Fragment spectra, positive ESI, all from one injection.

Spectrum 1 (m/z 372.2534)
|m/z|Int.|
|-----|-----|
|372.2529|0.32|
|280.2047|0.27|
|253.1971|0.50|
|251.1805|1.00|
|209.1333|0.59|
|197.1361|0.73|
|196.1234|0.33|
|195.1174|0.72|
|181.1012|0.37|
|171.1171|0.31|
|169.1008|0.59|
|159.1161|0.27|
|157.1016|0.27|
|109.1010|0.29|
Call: Best ion formula, uncertain: C23H34NO3+. tR 525 s.
Peaks:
372.2529: C23H34NO3+ (precursor)
280.2047: C20H26N+ (C3H8O3 lost)
251.1805: C19H23+
209.1333: C16H17+
195.1174: C15H15+
181.1012: C14H13+
171.1171: C13H15+
169.1008: C13H13+
159.1161: C12H15+
157.1016: C12H13+
109.1010: C8H13+

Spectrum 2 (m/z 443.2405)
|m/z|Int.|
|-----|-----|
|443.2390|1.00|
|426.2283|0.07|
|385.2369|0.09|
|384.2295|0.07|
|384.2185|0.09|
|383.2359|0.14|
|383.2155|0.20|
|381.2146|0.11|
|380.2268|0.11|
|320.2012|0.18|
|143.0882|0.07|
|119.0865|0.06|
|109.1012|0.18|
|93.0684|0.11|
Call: Ion formula C24H36NaO6+; adduct and structure open. This scan alone may not settle the call. tR 527 s.

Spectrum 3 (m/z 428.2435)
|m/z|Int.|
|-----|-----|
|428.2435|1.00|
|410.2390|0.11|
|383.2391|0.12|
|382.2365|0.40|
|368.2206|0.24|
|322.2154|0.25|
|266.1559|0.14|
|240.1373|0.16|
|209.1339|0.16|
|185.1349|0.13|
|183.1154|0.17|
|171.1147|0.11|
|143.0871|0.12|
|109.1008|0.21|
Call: Best ion formula, uncertain: C25H34NO5+. tR 538 s.
Peaks:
428.2435: C25H34NO5+ (precursor)
382.2365: C24H32NO3+ (CH2O2 lost)
368.2206: C23H30NO3+ (C2H4O2 lost)
322.2154: C22H28NO+
240.1373: C16H18NO+
109.1008: C8H13+

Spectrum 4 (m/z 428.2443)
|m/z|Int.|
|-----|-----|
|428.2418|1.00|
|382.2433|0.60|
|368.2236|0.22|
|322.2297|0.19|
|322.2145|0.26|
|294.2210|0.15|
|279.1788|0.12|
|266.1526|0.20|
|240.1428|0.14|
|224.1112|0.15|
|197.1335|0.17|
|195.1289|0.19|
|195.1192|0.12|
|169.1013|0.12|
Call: Best ion formula, uncertain: C25H34NO5+. This scan alone may not settle the call. tR 539 s.

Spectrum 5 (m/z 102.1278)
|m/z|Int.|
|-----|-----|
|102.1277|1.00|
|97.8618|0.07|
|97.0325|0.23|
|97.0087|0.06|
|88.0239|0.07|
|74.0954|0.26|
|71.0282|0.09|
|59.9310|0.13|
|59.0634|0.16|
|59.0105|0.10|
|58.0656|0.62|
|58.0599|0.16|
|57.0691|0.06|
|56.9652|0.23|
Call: Ion formula C6H16N+; adduct and structure open. This scan alone may not settle the call. tR 524 s.

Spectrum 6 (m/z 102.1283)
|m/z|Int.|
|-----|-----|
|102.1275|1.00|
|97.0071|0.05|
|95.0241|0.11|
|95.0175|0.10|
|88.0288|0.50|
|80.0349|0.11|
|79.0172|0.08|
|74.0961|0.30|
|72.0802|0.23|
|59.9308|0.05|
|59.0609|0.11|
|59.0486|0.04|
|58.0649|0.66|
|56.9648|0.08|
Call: Precursor loses C2H4 to 74.0961. Low-mass fragments fit 74.0961 C4H12N+, 72.0802 C4H10N+, 58.0649 C3H8N+. tR 523 s.

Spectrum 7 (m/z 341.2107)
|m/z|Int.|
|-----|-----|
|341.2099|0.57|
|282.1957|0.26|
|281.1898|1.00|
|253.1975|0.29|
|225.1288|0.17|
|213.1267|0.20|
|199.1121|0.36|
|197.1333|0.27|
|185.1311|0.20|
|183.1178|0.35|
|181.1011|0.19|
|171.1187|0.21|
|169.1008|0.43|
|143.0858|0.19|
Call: Best ion formula, uncertain: C22H29O3+. tR 533 s.
Peaks:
341.2099: C22H29O3+ (precursor)
281.1898: C20H25O+ (C2H4O2 lost)
213.1267: C15H17O+
199.1121: C14H15O+
197.1333: C15H17+
183.1178: C14H15+
181.1011: C14H13+
169.1008: C13H13+
143.0858: C11H11+

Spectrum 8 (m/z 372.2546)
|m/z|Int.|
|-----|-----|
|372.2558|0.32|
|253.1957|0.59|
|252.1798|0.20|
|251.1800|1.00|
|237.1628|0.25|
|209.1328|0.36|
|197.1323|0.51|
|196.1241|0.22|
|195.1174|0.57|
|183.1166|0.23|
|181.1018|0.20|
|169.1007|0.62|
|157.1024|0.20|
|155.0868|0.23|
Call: Best ion formula, uncertain: C23H34NO3+. tR 526 s.
Peaks:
372.2558: C23H34NO3+ (precursor)
253.1957: C19H25+
251.1800: C19H23+
237.1628: C18H21+
209.1328: C16H17+
197.1323: C15H17+
196.1241: C15H16+•
195.1174: C15H15+
183.1166: C14H15+
181.1018: C14H13+
169.1007: C13H13+

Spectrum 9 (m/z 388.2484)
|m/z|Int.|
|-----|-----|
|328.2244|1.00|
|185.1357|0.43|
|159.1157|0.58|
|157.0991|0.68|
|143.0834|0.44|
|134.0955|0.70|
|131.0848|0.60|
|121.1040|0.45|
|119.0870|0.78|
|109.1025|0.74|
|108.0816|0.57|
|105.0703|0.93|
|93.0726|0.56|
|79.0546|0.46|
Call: Best ion formula, uncertain: C23H34NO4+. tR 527 s.

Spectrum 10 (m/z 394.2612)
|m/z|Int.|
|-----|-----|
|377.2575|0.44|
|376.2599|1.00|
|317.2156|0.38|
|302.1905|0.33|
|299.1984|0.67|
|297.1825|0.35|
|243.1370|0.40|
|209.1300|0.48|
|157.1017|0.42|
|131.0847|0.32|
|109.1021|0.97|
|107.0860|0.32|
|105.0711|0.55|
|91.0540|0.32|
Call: Low-mass fragments fit 157.1017 C12H13+, 131.0847 C10H11+, 107.0860 C8H11+, 91.0540 C7H7+. tR 524 s.

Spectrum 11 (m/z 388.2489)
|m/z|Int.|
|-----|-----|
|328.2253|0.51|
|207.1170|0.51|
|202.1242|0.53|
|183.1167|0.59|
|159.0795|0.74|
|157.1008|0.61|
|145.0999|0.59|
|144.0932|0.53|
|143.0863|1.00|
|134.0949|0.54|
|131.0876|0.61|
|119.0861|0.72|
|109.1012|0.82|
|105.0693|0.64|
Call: Best ion formula, uncertain: C23H34NO4+. This scan alone may not settle the call. tR 526 s.
Peaks:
328.2253: C21H30NO2+ (C2H4O2 lost)
207.1170: C16H15+
183.1167: C14H15+
159.0795: C11H11O+
157.1008: C12H13+
144.0932: C11H12+•
143.0863: C11H11+
119.0861: C9H11+
109.1012: C8H13+
105.0693: C8H9+

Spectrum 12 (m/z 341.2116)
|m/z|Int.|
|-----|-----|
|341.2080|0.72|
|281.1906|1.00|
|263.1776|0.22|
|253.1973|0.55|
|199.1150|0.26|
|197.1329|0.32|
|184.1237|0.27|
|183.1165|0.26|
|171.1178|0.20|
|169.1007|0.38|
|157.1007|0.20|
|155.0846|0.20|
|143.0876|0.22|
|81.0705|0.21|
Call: Precursor loses C2H4O2 to 281.1906. Low-mass fragments fit 169.1007 C13H13+, 157.1007 C12H13+, 155.0846 C12H11+, 81.0705 C6H9+. tR 535 s.

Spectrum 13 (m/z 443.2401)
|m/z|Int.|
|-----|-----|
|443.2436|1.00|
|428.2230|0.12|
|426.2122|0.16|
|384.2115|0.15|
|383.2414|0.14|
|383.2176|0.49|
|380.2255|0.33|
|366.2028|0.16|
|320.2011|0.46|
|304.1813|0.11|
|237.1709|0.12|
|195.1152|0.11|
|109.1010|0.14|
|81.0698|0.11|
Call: Low-mass fragments fit 109.1010 C8H13+, 81.0698 C6H9+. tR 525 s.

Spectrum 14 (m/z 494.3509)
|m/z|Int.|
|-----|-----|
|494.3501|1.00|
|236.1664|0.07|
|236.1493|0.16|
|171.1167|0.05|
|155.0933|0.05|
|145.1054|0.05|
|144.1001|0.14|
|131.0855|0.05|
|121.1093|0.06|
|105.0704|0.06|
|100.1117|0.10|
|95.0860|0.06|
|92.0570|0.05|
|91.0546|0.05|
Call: Low-mass fragments fit 171.1167 C13H15+, 131.0855 C10H11+, 105.0704 C8H9+, 100.1117 C6H14N+, 95.0860 C7H11+, 91.0546 C7H7+. tR 525 s.

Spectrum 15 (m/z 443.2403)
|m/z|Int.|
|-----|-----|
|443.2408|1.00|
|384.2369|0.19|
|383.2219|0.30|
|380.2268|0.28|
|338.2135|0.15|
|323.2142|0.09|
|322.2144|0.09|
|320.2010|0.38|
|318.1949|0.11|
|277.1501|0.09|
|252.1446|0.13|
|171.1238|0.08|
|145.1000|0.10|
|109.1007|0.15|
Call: Ion formula C24H36NaO6+; adduct and structure open. This scan alone may not settle the call. tR 526 s.

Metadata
Organism: Dictyotales
Mass spectrometer: UHPLC-ESI-MS qTof
Preparation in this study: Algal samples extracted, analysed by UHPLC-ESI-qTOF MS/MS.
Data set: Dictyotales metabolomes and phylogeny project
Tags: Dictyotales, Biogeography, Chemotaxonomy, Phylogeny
